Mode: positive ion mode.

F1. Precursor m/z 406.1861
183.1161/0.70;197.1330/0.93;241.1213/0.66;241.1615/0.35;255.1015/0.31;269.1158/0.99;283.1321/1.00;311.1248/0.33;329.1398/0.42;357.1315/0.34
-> Probably not a sample metabolite as such: calcium adduct ion, CaC17H34O8+. Estimated probability 0.86. RT 143 s.

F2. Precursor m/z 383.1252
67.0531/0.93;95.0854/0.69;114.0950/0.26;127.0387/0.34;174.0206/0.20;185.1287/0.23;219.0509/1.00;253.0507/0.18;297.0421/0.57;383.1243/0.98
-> Tentative composition C20H24KO5+. Another ion of the same compound would help confirm this. RT 153 s.

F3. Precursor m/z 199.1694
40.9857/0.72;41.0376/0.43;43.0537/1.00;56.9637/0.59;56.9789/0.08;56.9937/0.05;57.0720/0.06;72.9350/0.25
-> Assigned ions: 43.0537 C3H7+, 41.0376 C3H5+. C12H23O2+; most likely C12H22O2 as [M+H]+. No structure assigned. Much of the strong signal is not assigned to this ion. RT 149 s.

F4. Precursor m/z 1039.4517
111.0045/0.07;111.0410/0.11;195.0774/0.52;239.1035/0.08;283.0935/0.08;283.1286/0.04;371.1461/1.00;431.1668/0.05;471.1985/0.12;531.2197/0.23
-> Tentative composition C52H72NaO20+. Estimated probability 0.54. RT 155 s.
Possible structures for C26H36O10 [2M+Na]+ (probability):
24% Nortrilobolide, CC=C(C)C(=O)OC1CC2C(=C1C)C1OC(=O)C(C)(O)C1(O)C(OC(=O)CCC)CC2(C)OC(C)=O
76% none of these

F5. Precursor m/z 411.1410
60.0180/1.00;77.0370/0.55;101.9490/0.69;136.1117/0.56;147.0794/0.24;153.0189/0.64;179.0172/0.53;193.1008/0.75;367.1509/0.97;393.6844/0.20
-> Tentative composition C21H24NaO7+. Estimated probability 0.55. RT 143 s.

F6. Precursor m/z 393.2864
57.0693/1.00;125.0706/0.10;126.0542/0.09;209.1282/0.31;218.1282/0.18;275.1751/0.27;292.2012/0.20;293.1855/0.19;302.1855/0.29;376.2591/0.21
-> Main product ions: 376.2591 C21H34N3O3+, 275.1751 C16H23N2O2+, 209.1282 C11H17N2O2+, 57.0693 C4H9+. [M+NH4]+ of C21H33N3O3, probably CC(C)(C)C(=O)Nc1cc(NC(=O)C(C)(C)C)cc(NC(=O)C(C)(C)C)c1. Estimated probability 0.71. RT 138 s.
Possible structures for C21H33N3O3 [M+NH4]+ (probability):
71% CC(C)(C)C(=O)Nc1cc(NC(=O)C(C)(C)C)cc(NC(=O)C(C)(C)C)c1
4% CC(C)(C)C(=O)Nc1cccc(NC(=O)C(C)(C)C)c1NC(=O)C(C)(C)C
25% none of these

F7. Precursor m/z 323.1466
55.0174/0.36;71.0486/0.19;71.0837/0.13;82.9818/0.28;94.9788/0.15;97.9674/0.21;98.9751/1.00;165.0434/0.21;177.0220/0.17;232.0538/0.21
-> Tentative composition C15H24NaO6+. A better scan would help confirm this. Much of the strong signal is not assigned to this ion. RT 137 s.

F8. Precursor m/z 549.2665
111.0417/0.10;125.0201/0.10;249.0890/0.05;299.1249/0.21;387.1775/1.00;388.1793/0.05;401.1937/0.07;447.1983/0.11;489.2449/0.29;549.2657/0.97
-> Tentative composition C27H42NaO10+. Estimated probability 0.71. RT 176 s.

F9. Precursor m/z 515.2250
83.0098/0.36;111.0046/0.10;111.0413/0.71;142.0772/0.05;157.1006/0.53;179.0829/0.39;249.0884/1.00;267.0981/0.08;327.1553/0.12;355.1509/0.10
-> C26H36NaO9+; most likely C26H36O9 as [M+Na]+. No structure assigned. Another ion of the same compound would help confirm this. Estimated probability 0.72. RT 162 s.

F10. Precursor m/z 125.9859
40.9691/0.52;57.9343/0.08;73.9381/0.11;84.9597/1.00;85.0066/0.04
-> Likely inorganic or metal-containing ion. A better scan would help confirm this. Estimated probability 0.72. RT 129 s.

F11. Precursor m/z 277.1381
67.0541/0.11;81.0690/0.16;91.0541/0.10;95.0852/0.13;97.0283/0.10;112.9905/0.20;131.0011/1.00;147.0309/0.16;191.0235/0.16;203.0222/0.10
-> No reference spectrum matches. Formula: undetermined. Small ions: 95.0852 C7H11+, 91.0541 C7H7+, 67.0541 C5H7+. RT 144 s.

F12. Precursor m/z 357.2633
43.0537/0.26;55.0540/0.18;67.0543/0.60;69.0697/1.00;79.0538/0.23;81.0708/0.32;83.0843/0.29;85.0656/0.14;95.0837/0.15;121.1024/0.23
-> Fragments: 83.0843 C6H11+, 81.0708 C6H9+, 69.0697 C5H9+, 67.0543 C5H7+. Tentative composition C20H37O5+. Estimated probability 0.75. RT 174 s.

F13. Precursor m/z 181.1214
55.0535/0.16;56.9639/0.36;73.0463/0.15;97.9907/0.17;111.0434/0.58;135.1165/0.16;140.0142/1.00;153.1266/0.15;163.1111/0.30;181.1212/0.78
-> C11H17O2+; most likely C11H16O2 as [M+H]+. No structure assigned. RT 116 s.

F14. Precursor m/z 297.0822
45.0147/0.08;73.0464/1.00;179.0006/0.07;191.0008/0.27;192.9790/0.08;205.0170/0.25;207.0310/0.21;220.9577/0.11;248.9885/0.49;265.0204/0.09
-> Likely siloxane background ion. Estimated probability 0.95. RT 160 s.

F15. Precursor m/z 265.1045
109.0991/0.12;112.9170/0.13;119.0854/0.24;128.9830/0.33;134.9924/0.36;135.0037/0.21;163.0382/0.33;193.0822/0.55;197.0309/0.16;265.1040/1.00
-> Assigned ions: 193.0822 C9H14NaO3+, 163.0382 C9H7O3+, 119.0854 C9H11+. Tentative composition C12H18NaO5+. Estimated probability 0.78. RT 123 s.

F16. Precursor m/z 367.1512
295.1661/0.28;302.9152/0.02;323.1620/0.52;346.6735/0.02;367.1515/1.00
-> Tentative composition C20H24NaO5+. A better scan would help confirm this. Estimated probability 0.86. RT 151 s.

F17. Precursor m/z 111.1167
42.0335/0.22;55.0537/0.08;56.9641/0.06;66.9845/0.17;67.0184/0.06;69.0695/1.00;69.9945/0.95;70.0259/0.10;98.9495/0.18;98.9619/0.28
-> Ion formula C8H15+; adduct and structure open. Much of the strong signal is not assigned to this ion. RT 149 s.

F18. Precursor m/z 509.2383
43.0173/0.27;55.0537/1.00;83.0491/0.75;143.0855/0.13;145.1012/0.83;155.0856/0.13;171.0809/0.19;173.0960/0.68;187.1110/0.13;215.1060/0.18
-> Main product ions: 145.1012 C11H13+, 83.0491 C5H7O+, 55.0537 C4H7+. [M+H]+ of C26H36O10; best candidate, uncertain: Nortrilobolide, CC=C(C)C(=O)OC1CC2C(=C1C)C1OC(=O)C(C)(O)C1(O)C(OC(=O)CCC)CC2(C)OC(C)=O. Estimated probability 0.61. RT 157 s.
Possible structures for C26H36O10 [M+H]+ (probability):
61% Nortrilobolide, CC=C(C)C(=O)OC1CC2C(=C1C)C1OC(=O)C(C)(O)C1(O)C(OC(=O)CCC)CC2(C)OC(C)=O
39% none of these

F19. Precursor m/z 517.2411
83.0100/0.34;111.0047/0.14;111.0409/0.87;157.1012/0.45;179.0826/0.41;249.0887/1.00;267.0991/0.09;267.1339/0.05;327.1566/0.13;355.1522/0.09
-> C26H38NaO9+; most likely C26H38O9 as [M+Na]+. No structure assigned. Another ion of the same compound would help confirm this. Estimated probability 0.82. RT 165 s.

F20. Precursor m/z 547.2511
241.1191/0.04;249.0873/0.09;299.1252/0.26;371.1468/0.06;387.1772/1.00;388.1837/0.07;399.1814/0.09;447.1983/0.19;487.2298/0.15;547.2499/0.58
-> C27H40NaO10+; most likely C27H40O10 as [M+Na]+. No structure assigned. Estimated probability 0.82. RT 174 s.

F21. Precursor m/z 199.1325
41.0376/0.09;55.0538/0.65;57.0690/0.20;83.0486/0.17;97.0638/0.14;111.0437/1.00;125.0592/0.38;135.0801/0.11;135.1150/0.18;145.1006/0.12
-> Ion formula C11H19O3+; adduct and structure open. A better scan would help confirm this. Estimated probability 0.98. RT 115 s.

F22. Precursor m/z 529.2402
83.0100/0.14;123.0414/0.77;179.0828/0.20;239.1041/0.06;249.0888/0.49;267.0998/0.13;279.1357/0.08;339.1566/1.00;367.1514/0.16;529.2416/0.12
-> Assigned ions: 367.1514 C20H24NaO5+, 249.0888 C15H14NaO2+, 123.0414 C5H8NaO2+. Tentative composition C27H38NaO9+. Estimated probability 0.57. RT 172 s.
Possible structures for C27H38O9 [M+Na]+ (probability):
21% CC=C(C)C(=O)OC1C=C(C)C2C3OC(=O)C(C)(O)C3C(OC(=O)C(C)CC)CC(C)(OC(C)=O)C12
79% none of these

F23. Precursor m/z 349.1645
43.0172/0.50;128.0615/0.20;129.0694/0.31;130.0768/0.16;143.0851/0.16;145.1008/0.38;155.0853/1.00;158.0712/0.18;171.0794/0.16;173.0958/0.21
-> Ion formula C19H25O6+; adduct and structure open. A better scan would help confirm this. Estimated probability 0.93. RT 155 s.

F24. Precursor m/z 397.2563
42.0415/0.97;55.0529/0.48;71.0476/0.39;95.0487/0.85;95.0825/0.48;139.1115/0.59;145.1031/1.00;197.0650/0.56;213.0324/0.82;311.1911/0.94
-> Tentative composition C22H37O6+. A better scan would help confirm this. Much of the strong signal is not assigned to this ion. RT 172 s.

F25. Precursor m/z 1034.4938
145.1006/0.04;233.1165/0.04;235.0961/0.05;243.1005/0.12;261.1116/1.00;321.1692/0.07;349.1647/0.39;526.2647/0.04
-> [2M+NH4]+ of C26H36O10; best candidate, uncertain: Nortrilobolide, CC=C(C)C(=O)OC1CC2C(=C1C)C1OC(=O)C(C)(O)C1(O)C(OC(=O)CCC)CC2(C)OC(C)=O. Another ion of the same compound would help confirm this. Estimated probability 0.57. RT 155 s.

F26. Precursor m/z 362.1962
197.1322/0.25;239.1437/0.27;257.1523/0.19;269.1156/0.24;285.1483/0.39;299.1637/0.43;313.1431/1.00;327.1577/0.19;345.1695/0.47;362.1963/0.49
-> Probably not a sample metabolite as such: calcium adduct ion, CaC16H34O6+. Estimated probability 0.81. RT 151 s.

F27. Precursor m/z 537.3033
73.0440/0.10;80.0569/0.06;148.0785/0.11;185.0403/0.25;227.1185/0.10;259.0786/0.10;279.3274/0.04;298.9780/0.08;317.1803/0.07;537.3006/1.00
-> Tentative composition C27H46NaO9+. A better scan would help confirm this. RT 142 s.

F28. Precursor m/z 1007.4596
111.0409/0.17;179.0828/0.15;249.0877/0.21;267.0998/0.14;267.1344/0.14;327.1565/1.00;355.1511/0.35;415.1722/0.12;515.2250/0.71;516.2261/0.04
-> Tentative composition C52H72NaO18+. Estimated probability 0.85. RT 162 s.

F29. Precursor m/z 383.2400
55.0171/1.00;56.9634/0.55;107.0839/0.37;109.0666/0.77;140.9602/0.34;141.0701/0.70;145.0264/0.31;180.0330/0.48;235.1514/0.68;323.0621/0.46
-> Ion formula C19H36NaO6+; adduct and structure open. Another ion of the same compound would help confirm this. RT 126 s.

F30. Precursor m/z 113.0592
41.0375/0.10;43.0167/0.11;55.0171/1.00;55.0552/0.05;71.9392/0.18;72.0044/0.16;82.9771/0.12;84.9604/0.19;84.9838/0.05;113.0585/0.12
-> C6H9O2+; most likely C6H8O2 as [M+H]+. No structure assigned. A better scan would help confirm this. Estimated probability 0.77. RT 126 s.

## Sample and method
Species: Thapsia garganica
Preparation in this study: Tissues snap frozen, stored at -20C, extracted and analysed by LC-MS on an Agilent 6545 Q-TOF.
Dataset: Thapsia Chemical Defense
Tags: Thapsia, Chemical defense, Thapsigargin, Nortrilobolide
